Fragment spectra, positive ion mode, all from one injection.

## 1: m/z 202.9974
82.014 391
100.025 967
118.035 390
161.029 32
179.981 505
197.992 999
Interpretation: Reads as magnesium adduct ion (MgC4H7N2O4S+). (p = 0.50). It comes off at 49 s.

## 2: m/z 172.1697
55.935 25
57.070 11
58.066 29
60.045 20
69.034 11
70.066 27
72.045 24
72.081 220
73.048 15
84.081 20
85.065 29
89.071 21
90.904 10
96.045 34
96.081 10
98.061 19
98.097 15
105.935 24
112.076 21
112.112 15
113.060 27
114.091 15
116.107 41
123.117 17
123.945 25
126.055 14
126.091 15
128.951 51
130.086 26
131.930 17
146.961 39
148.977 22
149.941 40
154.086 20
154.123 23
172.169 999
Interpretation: Fragment formulas: 116.107 C6H14NO+, 85.065 C5H9O+, 72.081 C4H10N+, 72.045 C3H6NO+, 70.066 C4H8N+, 58.066 C3H8N+. C10H22NO+; most likely C10H21NO as [M+H]+. No structure assigned. (p = 0.87). It comes off at 50 s.
Possible structures for C10H21NO [M+H]+ (probability): 10% 1,2,2,6,6-Pentamethylpiperidin-4-ol, CN1C(C)(C)CC(O)CC1(C)C; 90% other

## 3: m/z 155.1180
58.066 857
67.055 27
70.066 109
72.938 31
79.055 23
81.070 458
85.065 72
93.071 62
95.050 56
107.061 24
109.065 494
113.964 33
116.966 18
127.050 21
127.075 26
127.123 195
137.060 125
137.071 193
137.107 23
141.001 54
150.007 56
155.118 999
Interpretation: Assigned ions: 109.065 C7H9O+, 81.070 C6H9+, 58.066 C3H8N+. C8H15N2O+; most likely C8H14N2O as [M+H]+. No structure assigned. (p = 0.81). It comes off at 50 s.

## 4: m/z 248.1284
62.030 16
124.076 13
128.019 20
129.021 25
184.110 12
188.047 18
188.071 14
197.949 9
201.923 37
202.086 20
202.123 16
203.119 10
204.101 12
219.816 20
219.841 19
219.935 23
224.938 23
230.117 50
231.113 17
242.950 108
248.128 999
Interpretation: Tentative composition C14H18NO3+. This ion alone may not settle the call. It comes off at 52 s.

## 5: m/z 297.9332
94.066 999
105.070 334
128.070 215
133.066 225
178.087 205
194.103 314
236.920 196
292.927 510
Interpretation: Reads as inorganic or metal-containing ion. This scan alone may not settle the call. (p = 0.78). It comes off at 52 s.

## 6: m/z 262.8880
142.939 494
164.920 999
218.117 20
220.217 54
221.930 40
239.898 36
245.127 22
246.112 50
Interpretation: Reads as inorganic or metal-containing ion. (p = 0.80). It comes off at 52 s.

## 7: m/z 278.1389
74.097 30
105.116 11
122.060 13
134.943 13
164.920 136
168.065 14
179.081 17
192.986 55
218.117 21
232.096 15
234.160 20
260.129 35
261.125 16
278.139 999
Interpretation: Main product ions: 260.129 C15H18NO3+, 218.117 C13H16NO2+, 74.097 C4H12N+. Tentative composition C15H20NO4+. It comes off at 52 s.

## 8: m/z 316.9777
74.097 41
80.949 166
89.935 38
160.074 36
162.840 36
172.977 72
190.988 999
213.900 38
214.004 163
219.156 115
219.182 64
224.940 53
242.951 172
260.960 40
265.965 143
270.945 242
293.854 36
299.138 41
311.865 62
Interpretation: Reads as inorganic or metal-containing ion. (p = 0.80). It comes off at 52 s.

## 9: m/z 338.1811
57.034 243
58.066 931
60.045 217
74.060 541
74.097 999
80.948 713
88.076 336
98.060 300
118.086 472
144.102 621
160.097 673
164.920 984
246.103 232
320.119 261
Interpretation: Main product ions: 160.097 C7H14NO3+, 144.102 C7H14NO2+, 118.086 C5H12NO2+, 74.097 C4H12N+, 74.060 C3H8NO+, 58.066 C3H8N+. C14H28NO8+; most likely C14H27NO8 as [M+H]+. No structure assigned. (p = 0.71). It comes off at 52 s.

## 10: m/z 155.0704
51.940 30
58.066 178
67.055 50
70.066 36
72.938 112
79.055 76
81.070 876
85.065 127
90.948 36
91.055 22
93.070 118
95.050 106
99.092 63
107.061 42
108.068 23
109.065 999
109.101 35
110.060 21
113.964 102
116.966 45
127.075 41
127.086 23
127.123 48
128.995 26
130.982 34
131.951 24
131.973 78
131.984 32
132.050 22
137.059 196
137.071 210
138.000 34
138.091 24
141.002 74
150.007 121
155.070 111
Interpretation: Fragments: 137.059 C8H9O2+, 109.065 C7H9O+, 85.065 C5H9O+, 81.070 C6H9+. C8H11O3+; most likely C8H10O3 as [M+H]+. No structure assigned. (p = 0.77). It comes off at 53 s.

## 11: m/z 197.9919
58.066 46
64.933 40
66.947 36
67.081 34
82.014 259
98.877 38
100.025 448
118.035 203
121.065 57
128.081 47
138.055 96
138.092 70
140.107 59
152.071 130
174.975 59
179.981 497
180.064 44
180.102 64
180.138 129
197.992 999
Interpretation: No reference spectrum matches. Formula: undetermined. Neutral losses: H2O to 179.981, SO3 to 118.035. It comes off at 53 s.

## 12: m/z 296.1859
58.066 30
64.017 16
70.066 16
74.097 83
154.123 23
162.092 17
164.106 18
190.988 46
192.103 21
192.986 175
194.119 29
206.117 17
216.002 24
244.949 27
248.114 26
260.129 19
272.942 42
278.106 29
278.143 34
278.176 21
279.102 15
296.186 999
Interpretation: Tentative composition C16H26NO4+. This scan alone may not settle the call. It comes off at 53 s.

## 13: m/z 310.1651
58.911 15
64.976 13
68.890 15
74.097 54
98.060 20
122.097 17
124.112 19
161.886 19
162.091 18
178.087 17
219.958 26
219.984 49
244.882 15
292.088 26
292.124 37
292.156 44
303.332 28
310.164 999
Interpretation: Tentative composition C16H24NO5+. This scan alone may not settle the call. It comes off at 54 s.

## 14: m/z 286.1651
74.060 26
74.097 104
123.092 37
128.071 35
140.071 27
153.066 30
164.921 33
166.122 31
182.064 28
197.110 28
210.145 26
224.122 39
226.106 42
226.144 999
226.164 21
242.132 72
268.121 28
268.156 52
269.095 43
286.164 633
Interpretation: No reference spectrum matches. Formula: undetermined. Neutral losses: C2H4O2 to 226.144. Low-mass fragments fit 74.097 C4H12N+. It comes off at 54 s.

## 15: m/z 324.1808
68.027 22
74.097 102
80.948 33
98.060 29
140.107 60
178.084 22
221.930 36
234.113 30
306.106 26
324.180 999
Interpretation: Tentative composition C17H26NO5+. This ion alone may not settle the call. (p = 0.70). It comes off at 54 s.

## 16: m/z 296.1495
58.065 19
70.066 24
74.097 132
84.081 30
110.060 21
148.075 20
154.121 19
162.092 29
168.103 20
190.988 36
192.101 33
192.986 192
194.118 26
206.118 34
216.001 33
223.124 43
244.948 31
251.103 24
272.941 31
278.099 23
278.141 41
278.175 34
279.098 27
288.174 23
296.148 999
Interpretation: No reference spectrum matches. Formula: undetermined. Low-mass fragments fit 168.103 C9H14NO2+, 110.060 C6H8NO+, 84.081 C5H10N+, 74.097 C4H12N+, 70.066 C4H8N+. Often a marker: 84.081 (lysine or pipecolate immonium); isomers are possible. It comes off at 55 s.

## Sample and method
Source given for the study: environmental samples
MS platform: Q Exactive
Preparation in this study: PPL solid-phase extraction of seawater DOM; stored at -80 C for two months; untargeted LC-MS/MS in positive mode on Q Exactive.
Method: LC-MS/MS positive mode, Q Exactive
Material: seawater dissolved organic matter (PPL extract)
Setting: CTD cast seawater
Project: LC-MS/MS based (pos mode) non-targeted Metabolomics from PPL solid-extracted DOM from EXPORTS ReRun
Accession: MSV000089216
